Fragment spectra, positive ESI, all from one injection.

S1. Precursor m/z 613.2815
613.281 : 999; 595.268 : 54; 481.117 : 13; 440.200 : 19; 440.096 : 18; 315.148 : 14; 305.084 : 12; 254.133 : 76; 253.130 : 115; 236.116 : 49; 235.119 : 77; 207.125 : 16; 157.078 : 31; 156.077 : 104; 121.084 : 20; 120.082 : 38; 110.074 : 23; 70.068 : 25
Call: Ion C29H38N7O8+, likely [M+H]+ of C29H37N7O8; structure open. The selected precursor is its M+1 isotope peak. It comes off at 8.3 min.

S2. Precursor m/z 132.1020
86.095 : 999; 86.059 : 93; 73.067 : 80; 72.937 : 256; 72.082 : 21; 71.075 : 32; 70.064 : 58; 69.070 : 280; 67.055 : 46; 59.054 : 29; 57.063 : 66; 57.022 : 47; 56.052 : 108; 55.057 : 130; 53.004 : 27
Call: The ion is C6H14NO2+. A better scan would help confirm this. It comes off at 8.3 min.

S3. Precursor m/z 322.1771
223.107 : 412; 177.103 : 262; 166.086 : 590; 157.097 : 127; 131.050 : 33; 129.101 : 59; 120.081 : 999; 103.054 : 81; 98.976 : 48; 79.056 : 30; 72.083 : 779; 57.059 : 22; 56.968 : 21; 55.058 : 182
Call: [M+H]+ of C16H23N3O4; probably Val-Gly-Phe, CC(C)C(N)C(=O)NCC(=O)NC(Cc1ccccc1)C(=O)O or a near isomer. Likely class: Polypeptides. It comes off at 8.2 min.
Annotated peaks: 103.054: C8H7+; 120.081: C8H10N+; 157.097: C7H13N2O2+ (C9H11NO2 lost); 166.086: C9H12NO2+ (C7H12N2O2 lost); 177.103: C10H13N2O+ (C6H11NO3 lost); 223.107: C11H15N2O3+ (C5H9NO lost)
Ranked candidates for C16H23N3O4 [M+H]+: Val-Gly-Phe, CC(C)C(N)C(=O)NCC(=O)NC(Cc1ccccc1)C(=O)O 0.71; other 0.29

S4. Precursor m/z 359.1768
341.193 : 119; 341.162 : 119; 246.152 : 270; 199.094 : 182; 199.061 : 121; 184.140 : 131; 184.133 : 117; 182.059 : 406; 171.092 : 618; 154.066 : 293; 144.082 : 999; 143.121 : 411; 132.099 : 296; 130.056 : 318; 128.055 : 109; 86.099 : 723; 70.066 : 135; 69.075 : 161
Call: By mass alone: 171.092 C11H11N2+, 144.082 C10H10N+, 70.066 C4H8N+. No confident formula. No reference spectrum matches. It comes off at 8.1 min.

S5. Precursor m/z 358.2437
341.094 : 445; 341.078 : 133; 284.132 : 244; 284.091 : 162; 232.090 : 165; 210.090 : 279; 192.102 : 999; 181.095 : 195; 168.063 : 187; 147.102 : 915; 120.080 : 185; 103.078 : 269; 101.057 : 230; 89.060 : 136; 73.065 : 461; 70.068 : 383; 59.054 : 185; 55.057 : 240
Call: Tentative composition C15H36NO8+. The call may need more than this one scan. It comes off at 8.3 min.

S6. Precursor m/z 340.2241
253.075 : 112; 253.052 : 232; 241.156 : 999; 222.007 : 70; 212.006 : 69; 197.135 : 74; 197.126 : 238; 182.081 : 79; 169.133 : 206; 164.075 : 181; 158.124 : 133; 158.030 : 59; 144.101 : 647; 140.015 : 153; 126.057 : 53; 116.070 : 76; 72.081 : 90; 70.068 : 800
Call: Ion C17H30N3O4+, likely [M+H]+ of C17H29N3O4; structure open. It comes off at 8.1 min.

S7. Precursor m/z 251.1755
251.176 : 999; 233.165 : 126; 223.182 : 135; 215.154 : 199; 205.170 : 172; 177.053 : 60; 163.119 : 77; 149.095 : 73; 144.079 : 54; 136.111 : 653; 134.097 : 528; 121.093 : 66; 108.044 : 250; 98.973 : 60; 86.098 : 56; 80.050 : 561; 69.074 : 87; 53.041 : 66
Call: Ion C14H23N2O2+, likely [M+H]+ of C14H22N2O2; structure open. It comes off at 8.4 min.
Annotated peaks: 80.050: C5H6N+ (C9H17NO2 lost); 86.098: C5H12N+ (C9H11NO2 lost); 108.044: C6H6NO+ (C8H17NO lost); 134.097: C9H12N+ (C5H11NO2 lost); 205.170: C13H21N2+ (CH2O2 lost); 215.154: C14H19N2+ (2 H2O lost); 223.182: C13H23N2O+ (CO lost); 233.165: C14H21N2O+ (H2O lost); 251.176: C14H23N2O2+ precursor

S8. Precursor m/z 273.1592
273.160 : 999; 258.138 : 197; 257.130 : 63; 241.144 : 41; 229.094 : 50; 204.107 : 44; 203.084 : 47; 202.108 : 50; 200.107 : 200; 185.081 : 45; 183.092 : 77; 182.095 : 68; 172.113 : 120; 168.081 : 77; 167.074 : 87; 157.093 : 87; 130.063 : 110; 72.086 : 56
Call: Ion C16H21N2O2+, likely [M+H]+ of C16H20N2O2; structure open. It comes off at 8.1 min.

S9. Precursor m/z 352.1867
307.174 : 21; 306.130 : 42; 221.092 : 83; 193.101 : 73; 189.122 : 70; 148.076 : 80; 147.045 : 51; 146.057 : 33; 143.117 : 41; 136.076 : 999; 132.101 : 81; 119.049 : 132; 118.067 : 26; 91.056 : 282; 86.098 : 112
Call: Tentatively Tyr-Gly-Leu, CC(C)CC(NC(=O)CNC(=O)C(N)Cc1ccc(O)cc1)C(=O)O or a related isomer (C17H25N3O5, [M+H]+). It comes off at 8.3 min.
Annotated peaks: 91.056: C7H7+; 119.049: C8H7O+; 132.101: C6H14NO2+; 136.076: C8H10NO+; 147.045: C9H7O2+; 148.076: C9H10NO+; 193.101: C15H13+ (C2H13N3O5 lost); 221.092: C11H13N2O3+ (C6H13NO2 lost)
Ranked candidates for C17H25N3O5 [M+H]+: Tyr-Gly-Leu, CC(C)CC(NC(=O)CNC(=O)C(N)Cc1ccc(O)cc1)C(=O)O 0.24; Tyr-Gly-Ile, CCC(C)C(NC(=O)CNC(=O)C(N)Cc1ccc(O)cc1)C(=O)O 0.07; other 0.69

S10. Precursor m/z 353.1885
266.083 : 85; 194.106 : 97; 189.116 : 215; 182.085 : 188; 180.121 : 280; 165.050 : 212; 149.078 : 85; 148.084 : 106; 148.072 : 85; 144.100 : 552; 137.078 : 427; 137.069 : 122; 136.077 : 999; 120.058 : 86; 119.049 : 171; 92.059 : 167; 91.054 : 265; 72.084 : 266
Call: By mass alone: 136.077 C8H10NO+, 91.054 C7H7+. Often a marker: 136.077 (tyrosine immonium), 91.054 (benzyl or tropylium); isomers are possible. No confident formula. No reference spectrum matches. It comes off at 8.3 min.

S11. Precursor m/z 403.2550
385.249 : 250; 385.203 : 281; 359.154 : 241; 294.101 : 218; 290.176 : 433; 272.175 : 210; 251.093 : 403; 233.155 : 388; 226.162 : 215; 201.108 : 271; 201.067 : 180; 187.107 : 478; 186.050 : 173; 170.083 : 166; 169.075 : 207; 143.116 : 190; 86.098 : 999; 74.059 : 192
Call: By mass alone: 74.059 C3H8NO+. No confident formula. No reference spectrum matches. It comes off at 8.4 min.

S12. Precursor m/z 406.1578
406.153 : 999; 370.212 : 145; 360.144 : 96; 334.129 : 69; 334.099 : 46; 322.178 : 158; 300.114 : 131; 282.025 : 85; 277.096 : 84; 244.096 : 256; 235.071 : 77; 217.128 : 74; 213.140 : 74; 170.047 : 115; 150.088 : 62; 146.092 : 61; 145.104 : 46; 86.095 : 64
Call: By mass alone: 146.092 C5H12N3O2+. No confident formula. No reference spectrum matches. It comes off at 8.1 min.

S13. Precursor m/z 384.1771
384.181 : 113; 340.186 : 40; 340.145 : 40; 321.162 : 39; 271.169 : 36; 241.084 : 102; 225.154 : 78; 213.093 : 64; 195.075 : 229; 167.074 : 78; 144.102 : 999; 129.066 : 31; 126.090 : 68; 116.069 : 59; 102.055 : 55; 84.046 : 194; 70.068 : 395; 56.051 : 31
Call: Tentative composition C17H26N3O7+. It comes off at 8.1 min.
Annotated peaks: 84.046: C4H6NO+; 102.055: C4H8NO2+; 144.102: C7H14NO2+; 213.093: C14H13O2+ (C3H13N3O5 lost); 241.084: C10H13N2O5+ (C7H13NO2 lost); 340.186: C16H26N3O5+ (CO2 lost); 384.181: C17H26N3O7+ precursor

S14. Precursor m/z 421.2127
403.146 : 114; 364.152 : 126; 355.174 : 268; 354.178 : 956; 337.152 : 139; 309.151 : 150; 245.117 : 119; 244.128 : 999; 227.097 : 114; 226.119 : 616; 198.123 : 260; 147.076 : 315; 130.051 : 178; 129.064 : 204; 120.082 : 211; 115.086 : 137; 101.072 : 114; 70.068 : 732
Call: By mass alone: 147.076 C5H11N2O3+, 130.051 C5H8NO3+, 115.086 C5H11N2O+, 101.072 C4H9N2O+. No confident formula. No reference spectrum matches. It comes off at 8.2 min.

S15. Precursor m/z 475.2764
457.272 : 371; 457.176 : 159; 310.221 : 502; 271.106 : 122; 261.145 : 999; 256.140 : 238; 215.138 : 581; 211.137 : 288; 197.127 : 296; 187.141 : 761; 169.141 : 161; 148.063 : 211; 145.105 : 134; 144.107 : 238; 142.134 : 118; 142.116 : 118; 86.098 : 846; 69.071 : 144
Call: Tentative composition C21H39N4O8+. It comes off at 8.3 min.

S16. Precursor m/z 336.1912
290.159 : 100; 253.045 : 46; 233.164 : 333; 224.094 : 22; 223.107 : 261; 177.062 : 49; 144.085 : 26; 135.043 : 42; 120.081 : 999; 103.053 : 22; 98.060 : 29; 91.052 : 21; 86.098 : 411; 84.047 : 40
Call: Tentatively Leu-Phe-Gly, CC(C)CC(N)C(=O)NC(Cc1ccccc1)C(=O)NCC(=O)O or a related isomer (C17H25N3O4, [M+H]+). Likely class: Polypeptides. It comes off at 8.2 min.
Annotated peaks: 86.098: C5H12N+; 120.081: C8H10N+; 223.107: C11H15N2O3+ (C6H11NO lost); 233.164: C14H21N2O+ (C3H5NO3 lost)
Ranked candidates for C17H25N3O4 [M+H]+: Leu-Phe-Gly, CC(C)CC(N)C(=O)NC(Cc1ccccc1)C(=O)NCC(=O)O 0.20; Ile-Phe-Gly, CCC(C)C(N)C(=O)NC(Cc1ccccc1)C(=O)NCC(=O)O 0.07; other 0.73

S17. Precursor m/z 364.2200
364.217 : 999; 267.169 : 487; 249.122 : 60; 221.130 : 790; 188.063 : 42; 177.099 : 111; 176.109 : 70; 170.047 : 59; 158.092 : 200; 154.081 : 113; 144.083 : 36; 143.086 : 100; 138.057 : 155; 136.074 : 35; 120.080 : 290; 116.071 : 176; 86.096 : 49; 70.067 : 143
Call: By mass alone: 158.092 C6H12N3O2+, 143.086 C11H11+, 116.071 C5H10NO2+, 86.096 C5H12N+. No confident formula. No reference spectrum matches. It comes off at 8.1 min.

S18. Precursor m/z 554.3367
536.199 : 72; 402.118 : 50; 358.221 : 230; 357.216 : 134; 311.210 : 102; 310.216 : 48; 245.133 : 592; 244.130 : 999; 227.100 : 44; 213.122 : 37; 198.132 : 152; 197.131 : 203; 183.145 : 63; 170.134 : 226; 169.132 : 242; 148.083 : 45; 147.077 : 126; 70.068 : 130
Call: Ion C26H45N6O7+, likely [M+H]+ of C26H44N6O7; structure open. Likely class: Polypeptides. The selected precursor is its M+1 isotope peak. It comes off at 8.2 min.

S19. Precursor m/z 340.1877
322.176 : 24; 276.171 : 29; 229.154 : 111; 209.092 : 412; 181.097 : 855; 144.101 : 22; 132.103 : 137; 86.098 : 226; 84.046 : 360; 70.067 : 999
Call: The ion is C16H26N3O5+. It comes off at 8.3 min.

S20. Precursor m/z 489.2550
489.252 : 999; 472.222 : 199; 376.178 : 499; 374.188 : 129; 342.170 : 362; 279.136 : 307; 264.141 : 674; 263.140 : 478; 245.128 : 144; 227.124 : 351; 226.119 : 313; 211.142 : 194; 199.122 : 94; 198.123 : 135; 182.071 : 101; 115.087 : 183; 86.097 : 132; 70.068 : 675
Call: Ion C24H34N5O6+, likely [M+H]+ of C24H33N5O6; structure open. The selected precursor is its M+1 isotope peak. It comes off at 8.2 min.

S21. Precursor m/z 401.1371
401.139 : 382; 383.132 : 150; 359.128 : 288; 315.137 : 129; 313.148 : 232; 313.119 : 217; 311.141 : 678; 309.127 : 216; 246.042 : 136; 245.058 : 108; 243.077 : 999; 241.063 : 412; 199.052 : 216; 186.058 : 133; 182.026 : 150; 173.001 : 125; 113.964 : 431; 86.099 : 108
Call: Losses from the precursor: C2H2O to 359.128, C3H2O3 to 315.137. Candidate ion formulas, none certain: C17H25N2O7S+ 0.10. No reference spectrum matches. It comes off at 8.3 min.

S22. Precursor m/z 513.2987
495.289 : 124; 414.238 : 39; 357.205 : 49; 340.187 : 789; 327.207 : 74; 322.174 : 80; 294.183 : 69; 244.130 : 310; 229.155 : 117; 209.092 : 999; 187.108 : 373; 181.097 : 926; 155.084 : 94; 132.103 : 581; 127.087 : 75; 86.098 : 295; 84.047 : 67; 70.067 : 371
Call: Losses from the precursor: H2O to 495.289. By mass alone: 132.103 C6H14NO2+. No confident formula. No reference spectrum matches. It comes off at 8.3 min.

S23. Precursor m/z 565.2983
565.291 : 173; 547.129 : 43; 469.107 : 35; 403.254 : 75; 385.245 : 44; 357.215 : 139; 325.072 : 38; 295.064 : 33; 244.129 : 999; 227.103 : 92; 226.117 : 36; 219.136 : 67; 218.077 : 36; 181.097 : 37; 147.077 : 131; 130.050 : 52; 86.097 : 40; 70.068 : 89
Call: Ion C26H41N6O8+, likely [M+H]+ of C26H40N6O8; structure open. It comes off at 8.2 min.
Annotated peaks: 130.050: C5H8NO3+; 147.077: C5H11N2O3+; 227.103: C10H15N2O4+; 244.129: C10H18N3O4+; 357.215: C16H29N4O5+; 385.245: C18H33N4O5+ (C8H8N2O3 lost)

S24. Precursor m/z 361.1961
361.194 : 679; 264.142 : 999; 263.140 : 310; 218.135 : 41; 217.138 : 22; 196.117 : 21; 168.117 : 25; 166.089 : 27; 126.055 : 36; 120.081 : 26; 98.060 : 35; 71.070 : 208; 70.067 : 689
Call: Tentative composition C19H26N3O4+. The selected precursor is its M+1 isotope peak. It comes off at 8.2 min.

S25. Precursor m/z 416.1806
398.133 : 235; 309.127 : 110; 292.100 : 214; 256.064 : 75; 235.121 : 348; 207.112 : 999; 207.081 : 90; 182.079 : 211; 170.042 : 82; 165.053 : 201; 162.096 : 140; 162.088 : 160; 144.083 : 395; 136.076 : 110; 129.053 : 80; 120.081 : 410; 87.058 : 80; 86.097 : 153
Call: Tentative composition C21H26N3O6+. It comes off at 8.1 min.
Annotated peaks: 86.097: C5H12N+; 120.081: C8H10N+; 136.076: C8H10NO+; 162.088: C5H12N3O3+; 165.053: C7H7N3O2+•; 207.081: C15H11O+; 207.112: C11H15N2O2+; 235.121: C13H17NO3+•; 292.100: C18H14NO3+ (C3H12N2O3 lost)
Ranked candidates for C21H25N3O6 [M+H]+: Ala-Tyr-Tyr, CC(N)C(=O)NC(Cc1ccc(O)cc1)C(=O)NC(Cc1ccc(O)cc1)C(=O)O 0.18; Ser-Phe-Tyr, NC(CO)C(=O)NC(Cc1ccccc1)C(=O)NC(Cc1ccc(O)cc1)C(=O)O 0.16; Tyr-Ala-Tyr, CC(NC(=O)C(N)Cc1ccc(O)cc1)C(=O)NC(Cc1ccc(O)cc1)C(=O)O 0.09; Phe-Ser-Tyr, NC(Cc1ccccc1)C(=O)NC(CO)C(=O)NC(Cc1ccc(O)cc1)C(=O)O 0.04; other 0.53

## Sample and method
Source given for the study: vinegar
Acquired on: Agilent 5977B,  TripleTOF5600
Material: commercial vinegar
Data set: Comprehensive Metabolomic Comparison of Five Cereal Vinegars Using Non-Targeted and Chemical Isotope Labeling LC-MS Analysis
